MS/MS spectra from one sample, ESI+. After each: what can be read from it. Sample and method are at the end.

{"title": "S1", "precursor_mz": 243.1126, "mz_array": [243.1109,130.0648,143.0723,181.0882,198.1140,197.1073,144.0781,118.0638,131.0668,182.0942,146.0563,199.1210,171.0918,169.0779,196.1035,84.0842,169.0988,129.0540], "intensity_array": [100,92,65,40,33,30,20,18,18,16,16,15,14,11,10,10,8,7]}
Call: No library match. No formula scored well. Precursor loses CH2O2 to 197.1073. By mass alone: 171.0918 C11H11N2+, 130.0648 C9H8N+. Often a marker: 130.0648 (indole methylene); isomers are possible. Retention 1.7 min.

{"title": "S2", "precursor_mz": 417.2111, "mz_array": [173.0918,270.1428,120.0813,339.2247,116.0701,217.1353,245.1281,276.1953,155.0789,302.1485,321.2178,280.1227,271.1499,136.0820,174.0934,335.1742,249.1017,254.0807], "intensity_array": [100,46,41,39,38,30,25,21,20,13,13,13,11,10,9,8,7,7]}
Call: Tentative composition C21H29N4O5+. A better scan would help confirm this. Retention 2.7 min.
Candidates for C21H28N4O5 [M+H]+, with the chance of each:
O=C(O)CNC(=O)C1CCCN1C(=O)C(Cc1ccccc1)NC(=O)C1CCCN1: 15%
NC(Cc1ccccc1)C(=O)N1CCCC1C(=O)NCC(=O)N1CCCC1C(=O)O: 14%
O=C(NC(Cc1ccccc1)C(=O)NCC(=O)N1CCCC1C(=O)O)C1CCCN1 (in silico): 3%
none of these: 68%
Peak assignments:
321.2178: C18H29N2O3+
276.1953: C17H26NO2+
254.0807: C15H12NO3+
245.1281: C14H17N2O2+
173.0918: C7H13N2O3+
120.0813: C8H10N+
116.0701: C5H10NO2+

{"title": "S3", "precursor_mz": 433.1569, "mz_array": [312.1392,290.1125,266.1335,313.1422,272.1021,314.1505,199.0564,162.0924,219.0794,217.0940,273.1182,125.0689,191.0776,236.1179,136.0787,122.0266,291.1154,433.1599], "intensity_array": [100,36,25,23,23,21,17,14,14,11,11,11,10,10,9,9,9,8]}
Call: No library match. No formula scored well. Retention 2.8 min.

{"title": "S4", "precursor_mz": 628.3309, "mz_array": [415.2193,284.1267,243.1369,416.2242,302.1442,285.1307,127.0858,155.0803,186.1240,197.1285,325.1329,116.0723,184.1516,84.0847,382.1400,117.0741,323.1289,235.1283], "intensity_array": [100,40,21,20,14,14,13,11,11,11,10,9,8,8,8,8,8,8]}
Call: Likely formula C27H45N7O10 ([M+H]+, ion C27H46N7O10+). A better scan would help confirm this. Retention 2.9 min.
Peak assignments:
415.2193: C18H31N4O7+
325.1329: C22H17N2O+
323.1289: C21H15N4+
302.1442: C10H24NO9+
284.1267: C15H16N4O2+•
235.1283: C9H19N2O5+
197.1285: C10H17N2O2+
186.1240: C8H16N3O2+
155.0803: C5H9N5O+•
127.0858: C6H11N2O+

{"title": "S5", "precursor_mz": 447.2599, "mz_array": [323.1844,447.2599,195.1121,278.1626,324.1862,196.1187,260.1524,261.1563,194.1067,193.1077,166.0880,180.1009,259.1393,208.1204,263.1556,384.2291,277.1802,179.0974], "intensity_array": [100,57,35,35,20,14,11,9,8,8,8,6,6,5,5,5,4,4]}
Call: Tentative composition C23H35N4O5+. Retention 3.0 min.
Peak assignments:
447.2599: C23H35N4O5+ (precursor)
384.2291: C22H30N3O3+
323.1844: C18H27O5+
278.1626: C15H22N2O3+•
277.1802: C17H25O3+
261.1563: C10H21N4O4+
260.1524: C15H20N2O2+•
259.1393: C10H19N4O4+
196.1187: C7H18NO5+
195.1121: C10H15N2O2+

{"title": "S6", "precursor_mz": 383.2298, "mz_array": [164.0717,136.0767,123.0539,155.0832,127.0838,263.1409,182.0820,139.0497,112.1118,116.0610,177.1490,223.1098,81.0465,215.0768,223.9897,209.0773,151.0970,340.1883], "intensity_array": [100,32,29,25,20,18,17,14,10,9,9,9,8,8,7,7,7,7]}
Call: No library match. No formula scored well. By mass alone: 139.0497 C6H7N2O2+, 112.1118 C7H14N+. Retention 3.0 min.

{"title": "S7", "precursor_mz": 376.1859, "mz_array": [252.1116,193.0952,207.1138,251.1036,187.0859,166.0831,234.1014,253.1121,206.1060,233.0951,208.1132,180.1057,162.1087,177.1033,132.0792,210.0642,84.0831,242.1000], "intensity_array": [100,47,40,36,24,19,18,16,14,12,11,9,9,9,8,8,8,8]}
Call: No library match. No formula scored well. Retention 3.2 min.

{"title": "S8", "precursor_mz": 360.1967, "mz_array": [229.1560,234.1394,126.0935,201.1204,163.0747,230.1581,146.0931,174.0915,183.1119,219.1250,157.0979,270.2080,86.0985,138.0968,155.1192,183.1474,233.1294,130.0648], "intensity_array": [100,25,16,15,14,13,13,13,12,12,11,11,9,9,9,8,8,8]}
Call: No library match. No formula scored well. By mass alone: 130.0648 C9H8N+. Retention 3.3 min.

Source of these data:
Organism or sample type: Mus musculus
Acquired on: impact
Run details: method: C18 RP-UHPLC, Bruker Maxis Impact, positive ESI; material: caecum tissue; health: healthy; extract: methanol-water (1:1)
Study: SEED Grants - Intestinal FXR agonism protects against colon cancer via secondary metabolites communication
